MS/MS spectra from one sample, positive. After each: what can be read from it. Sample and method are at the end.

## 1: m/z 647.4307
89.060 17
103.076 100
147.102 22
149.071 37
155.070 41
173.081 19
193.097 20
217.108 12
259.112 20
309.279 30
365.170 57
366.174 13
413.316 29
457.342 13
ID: Small ions: 103.076 C5H11O2+, 89.060 C4H9O2+. Often a marker: 89.060 (polyethylene glycol unit); isomers are possible. Eluted at 490 s.

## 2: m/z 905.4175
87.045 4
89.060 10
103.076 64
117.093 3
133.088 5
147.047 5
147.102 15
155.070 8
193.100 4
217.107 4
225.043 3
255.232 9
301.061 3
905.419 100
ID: Small ions: 103.076 C5H11O2+, 89.060 C4H9O2+, 87.045 C4H7O2+. Eluted at 451 s.

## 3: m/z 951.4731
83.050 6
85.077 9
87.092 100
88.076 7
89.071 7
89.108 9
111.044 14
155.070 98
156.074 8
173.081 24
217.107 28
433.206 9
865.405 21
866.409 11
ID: Small ions: 111.044 C6H7O2+, 89.108 C4H13N2+, 89.071 C3H9N2O+, 88.076 C4H10NO+, 87.092 C4H11N2+, 85.077 C4H9N2+, 83.050 C5H7O+. Eluted at 333 s.

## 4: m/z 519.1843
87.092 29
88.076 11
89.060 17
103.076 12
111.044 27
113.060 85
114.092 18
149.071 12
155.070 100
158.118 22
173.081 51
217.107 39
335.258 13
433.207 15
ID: Small ions: 111.044 C6H7O2+, 103.076 C5H11O2+, 89.060 C4H9O2+, 88.076 C4H10NO+, 87.092 C4H11N2+. Often a marker: 89.060 (polyethylene glycol unit); isomers are possible. Eluted at 274 s.

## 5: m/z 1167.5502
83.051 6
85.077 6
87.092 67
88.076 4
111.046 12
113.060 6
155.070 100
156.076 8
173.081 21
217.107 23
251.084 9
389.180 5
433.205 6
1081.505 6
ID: Small ions: 113.060 C6H9O2+, 87.092 C4H11N2+. Eluted at 357 s.

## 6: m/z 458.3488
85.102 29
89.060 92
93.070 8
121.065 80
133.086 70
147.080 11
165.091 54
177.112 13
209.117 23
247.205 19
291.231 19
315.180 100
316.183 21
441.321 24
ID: Tentatively CCCCCCCCCc1ccc(OCCOCCOCCOCCOCCO)cc1 or a related isomer (C25H44O6, [M+NH4]+). Estimated probability 0.51. Eluted at 407 s.
Assigned peaks: 85.102 C6H13+; 93.070 C7H9+; 121.065 C8H9O+; 147.080 C10H11O+; 165.091 C10H13O2+; 209.117 C12H17O3+; 247.205 C17H27O+; 315.180 C16H27O6+; 441.321 C25H45O6+ (NH3 lost)
Candidates for C25H44O6 [M+NH4]+, with the chance of each: CCCCCCC(C)(C)c1ccc(OCCOCCOCCOCCOCCO)cc1 28%; CCCCCCCCCc1ccc(OCCOCCOCCOCCOCCO)cc1 14%; not listed 58%

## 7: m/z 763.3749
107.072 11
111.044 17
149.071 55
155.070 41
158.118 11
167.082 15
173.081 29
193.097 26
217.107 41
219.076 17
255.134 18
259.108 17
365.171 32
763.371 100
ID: Small ions: 111.044 C6H7O2+. Eluted at 263 s.

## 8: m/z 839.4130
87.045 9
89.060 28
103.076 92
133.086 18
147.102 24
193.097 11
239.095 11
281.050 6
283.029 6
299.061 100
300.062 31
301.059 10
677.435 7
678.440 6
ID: Small ions: 103.076 C5H11O2+, 89.060 C4H9O2+, 87.045 C4H7O2+. Often a marker: 89.060 (polyethylene glycol unit); isomers are possible. Eluted at 452 s.

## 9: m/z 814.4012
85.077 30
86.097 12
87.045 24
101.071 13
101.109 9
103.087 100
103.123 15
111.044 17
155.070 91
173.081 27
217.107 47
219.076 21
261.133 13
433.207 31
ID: Small ions: 111.044 C6H7O2+, 103.123 C5H15N2+, 103.087 C4H11N2O+, 101.071 C4H9N2O+, 87.045 C4H7O2+, 86.097 C5H12N+, 85.077 C4H9N2+. Eluted at 289 s.

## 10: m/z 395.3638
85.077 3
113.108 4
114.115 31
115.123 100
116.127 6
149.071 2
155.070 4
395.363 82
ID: Ion formula probably C24H47N2O2+. Estimated probability 0.51. Eluted at 318 s.
Assigned peaks: 115.123 C6H15N2+; 395.363 C24H47N2O2+ precursor

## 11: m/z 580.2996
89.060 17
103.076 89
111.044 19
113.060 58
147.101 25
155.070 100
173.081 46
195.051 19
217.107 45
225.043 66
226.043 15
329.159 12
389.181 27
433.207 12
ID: Small ions: 111.044 C6H7O2+, 103.076 C5H11O2+, 89.060 C4H9O2+. Often a marker: 89.060 (polyethylene glycol unit); isomers are possible. Eluted at 275 s.

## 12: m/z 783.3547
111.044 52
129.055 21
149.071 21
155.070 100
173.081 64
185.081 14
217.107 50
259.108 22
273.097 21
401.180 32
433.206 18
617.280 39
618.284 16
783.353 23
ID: No annotation. Eluted at 276 s.

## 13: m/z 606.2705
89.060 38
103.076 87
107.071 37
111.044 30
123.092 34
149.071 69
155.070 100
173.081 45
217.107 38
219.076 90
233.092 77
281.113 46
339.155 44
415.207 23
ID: Small ions: 123.092 C7H11N2+, 111.044 C6H7O2+, 107.071 C4H11O3+, 103.076 C5H11O2+, 89.060 C4H9O2+. Often a marker: 89.060 (polyethylene glycol unit); isomers are possible. Eluted at 285 s.

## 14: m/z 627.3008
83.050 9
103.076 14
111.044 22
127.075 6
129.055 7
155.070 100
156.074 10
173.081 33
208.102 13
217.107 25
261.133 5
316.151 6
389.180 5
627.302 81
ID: Small ions: 103.076 C5H11O2+, 83.050 C5H7O+. Eluted at 371 s.

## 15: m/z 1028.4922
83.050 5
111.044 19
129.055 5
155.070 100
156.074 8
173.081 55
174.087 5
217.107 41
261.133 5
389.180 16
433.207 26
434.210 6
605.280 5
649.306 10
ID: C46H78NO24+; most likely C46H74O24 as [M+NH4]+. No structure assigned. Estimated probability 0.80. Eluted at 310 s.
Assigned peaks: 83.050 C5H7O+; 111.044 C6H7O2+; 129.055 C6H9O3+; 173.081 C8H13O4+; 217.107 C10H17O5+; 261.133 C12H21O6+; 389.180 C18H29O9+; 433.207 C20H33O10+; 605.280 C28H45O14+; 649.306 C30H49O15+
Candidates for C46H74O24 [M+NH4]+, with the chance of each: O=C(O)CCCCC(=O)OCCOCCOC(=O)CCCCC(=O)OCCOCCOC(=O)CCCCC(=O)OCCOCCOC(=O)CCCCC(=O)OCCOCCOC(=O)CCCCC(=O)O (in silico) 19%; not listed 81%

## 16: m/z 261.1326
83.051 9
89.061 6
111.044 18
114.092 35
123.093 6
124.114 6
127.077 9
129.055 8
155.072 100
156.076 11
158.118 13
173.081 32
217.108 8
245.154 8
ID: Composition C12H21O6+; not identified further. May be an in-source fragment. Some main peaks are unassigned, so the spectrum may be mixed. Eluted at 268 s.

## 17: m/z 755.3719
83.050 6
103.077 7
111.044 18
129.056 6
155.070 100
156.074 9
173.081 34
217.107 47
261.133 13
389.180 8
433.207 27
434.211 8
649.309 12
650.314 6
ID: C34H59O18+; most likely C34H58O18 as [M+H]+. No structure assigned. Estimated probability 0.72. Eluted at 316 s.
Assigned peaks: 83.050 C5H7O+; 111.044 C6H7O2+; 173.081 C8H13O4+; 217.107 C10H17O5+; 261.133 C12H21O6+; 389.180 C18H29O9+; 433.207 C20H33O10+; 649.309 C30H49O15+

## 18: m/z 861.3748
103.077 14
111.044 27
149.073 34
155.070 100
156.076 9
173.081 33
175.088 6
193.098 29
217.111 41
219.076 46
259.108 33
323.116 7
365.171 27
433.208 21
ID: Small ions: 111.044 C6H7O2+. Eluted at 318 s.

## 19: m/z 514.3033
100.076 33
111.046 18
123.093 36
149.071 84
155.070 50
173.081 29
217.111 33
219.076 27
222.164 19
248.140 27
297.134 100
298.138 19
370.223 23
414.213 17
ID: Ion formula probably C27H40N5O5+. Estimated probability 0.54. Eluted at 280 s.
Assigned peaks: 100.076 C5H10NO+; 149.071 C8H9N2O+; 173.081 C8H13O4+; 217.111 C13H15NO2+•; 219.076 C11H11N2O3+; 248.140 C13H18N3O2+; 297.134 C16H17N4O2+; 370.223 C17H30N4O5+•; 414.213 C21H28N5O4+

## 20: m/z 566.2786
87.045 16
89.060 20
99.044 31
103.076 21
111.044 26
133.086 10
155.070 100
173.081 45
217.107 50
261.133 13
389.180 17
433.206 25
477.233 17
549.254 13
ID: Candidate ion formulas, none certain: C25H44NO13+ 0.41; C29H44NO8S+ 0.22. Neutral losses: NH3 to 549.254. Small ions: 103.076 C5H11O2+, 99.044 C5H7O2+, 89.060 C4H9O2+, 87.045 C4H7O2+. Often a marker: 89.060 (polyethylene glycol unit); isomers are possible. Eluted at 261 s.

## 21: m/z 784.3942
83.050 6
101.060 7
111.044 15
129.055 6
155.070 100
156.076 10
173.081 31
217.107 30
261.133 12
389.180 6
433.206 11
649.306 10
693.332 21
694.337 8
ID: Neutral losses: C3H9NO2 to 693.332. Small ions: 111.044 C6H7O2+, 101.060 C5H9O2+, 83.050 C5H7O+. Eluted at 303 s.

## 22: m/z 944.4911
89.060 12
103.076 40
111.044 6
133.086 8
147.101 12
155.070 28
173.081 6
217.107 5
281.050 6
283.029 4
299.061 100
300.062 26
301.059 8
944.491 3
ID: Small ions: 103.076 C5H11O2+, 89.060 C4H9O2+. Eluted at 447 s.

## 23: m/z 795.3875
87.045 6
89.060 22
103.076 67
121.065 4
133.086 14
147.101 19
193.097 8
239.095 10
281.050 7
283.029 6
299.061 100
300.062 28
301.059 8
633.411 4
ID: Small ions: 103.076 C5H11O2+, 89.060 C4H9O2+, 87.045 C4H7O2+. Often a marker: 89.060 (polyethylene glycol unit); isomers are possible. Eluted at 456 s.

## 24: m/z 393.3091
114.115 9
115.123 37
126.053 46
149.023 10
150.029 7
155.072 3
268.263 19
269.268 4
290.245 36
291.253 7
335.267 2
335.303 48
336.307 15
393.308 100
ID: [M+Na]+ of C21H42N2O3; probably Myristamidopropyl betaine, CCCCCCCCCCCCCC(=O)NCCC[N+](C)(C)CC(=O)[O-] or a near isomer. Likely class: Carboxylic acids and derivatives. Estimated probability 0.76. Eluted at 320 s.
Assigned peaks: 115.123 C6H15N2+; 126.053 C4H9NNaO2+; 268.263 C17H34NO+; 290.245 C17H33NNaO+; 335.267 C18H36N2NaO2+ (C3H6O lost); 335.303 C19H40N2NaO+ (C2H2O2 lost); 393.308 C21H42N2NaO3+ precursor
Candidates for C21H42N2O3 [M+Na]+, with the chance of each: Myristamidopropyl betaine, CCCCCCCCCCCCCC(=O)NCCC[N+](C)(C)CC(=O)[O-] 76%; not listed 24%

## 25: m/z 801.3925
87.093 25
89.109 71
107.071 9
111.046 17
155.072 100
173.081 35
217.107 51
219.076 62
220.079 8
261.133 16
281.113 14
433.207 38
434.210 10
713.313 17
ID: Small ions: 107.071 C4H11O3+. Eluted at 291 s.

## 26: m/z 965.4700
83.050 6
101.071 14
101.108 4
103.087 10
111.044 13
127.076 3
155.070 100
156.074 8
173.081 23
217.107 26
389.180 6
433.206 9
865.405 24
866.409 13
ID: Small ions: 103.087 C4H11N2O+, 101.071 C4H9N2O+, 83.050 C5H7O+. Eluted at 331 s.

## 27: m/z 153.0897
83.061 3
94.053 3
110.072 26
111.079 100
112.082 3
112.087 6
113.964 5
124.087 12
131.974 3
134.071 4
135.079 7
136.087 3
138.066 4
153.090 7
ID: Neutral losses: C2H2O to 111.079. Small ions: 124.087 C6H10N3+, 110.072 C5H8N3+. Often a marker: 110.072 (histidine immonium); isomers are possible. Eluted at 290 s.

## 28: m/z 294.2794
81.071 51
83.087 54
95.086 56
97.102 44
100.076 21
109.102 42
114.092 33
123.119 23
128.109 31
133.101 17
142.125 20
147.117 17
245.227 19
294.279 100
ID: Likely the lipid FA 18:2 amide of methylamine (C19H35NO, [M+H]+). Estimated probability 0.70. Eluted at 451 s.
Assigned peaks: 81.071 C6H9+; 95.086 C7H11+; 97.102 C7H13+; 100.076 C5H10NO+; 109.102 C8H13+; 114.092 C6H12NO+; 133.101 C10H13+; 147.117 C11H15+; 245.227 C18H29+ (CH7NO lost); 294.279 C19H36NO+ precursor

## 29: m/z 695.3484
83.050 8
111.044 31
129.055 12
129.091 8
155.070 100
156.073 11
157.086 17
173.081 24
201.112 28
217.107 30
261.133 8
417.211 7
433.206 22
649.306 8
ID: C32H55O16+; most likely C32H54O16 as [M+H]+. No structure assigned. Estimated probability 0.78. Eluted at 301 s.
Assigned peaks: 83.050 C5H7O+; 111.044 C6H7O2+; 129.055 C6H9O3+; 129.091 C7H13O2+; 157.086 C8H13O3+; 173.081 C8H13O4+; 201.112 C10H17O4+; 217.107 C10H17O5+; 261.133 C12H21O6+; 417.211 C20H33O9+; 433.206 C20H33O10+; 649.306 C30H49O15+ (C2H6O lost)
Candidates for C32H54O16 [M+H]+, with the chance of each: CCOC(=O)CCCCC(=O)OCCOCCOC(=O)CCCCC(=O)OCCOCCOC(=O)CCCCC(=O)OCCOCCO (in silico) 17%; not listed 83%

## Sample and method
Organism or sample type: Homo sapiens
MS platform: Q Exactive
Preparation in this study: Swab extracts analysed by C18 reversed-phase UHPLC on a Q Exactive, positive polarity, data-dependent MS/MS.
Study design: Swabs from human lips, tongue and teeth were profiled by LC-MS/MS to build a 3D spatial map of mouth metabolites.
Method: C18 RP-UHPLC, Q Exactive, positive mode
Material: mouth swab
Study: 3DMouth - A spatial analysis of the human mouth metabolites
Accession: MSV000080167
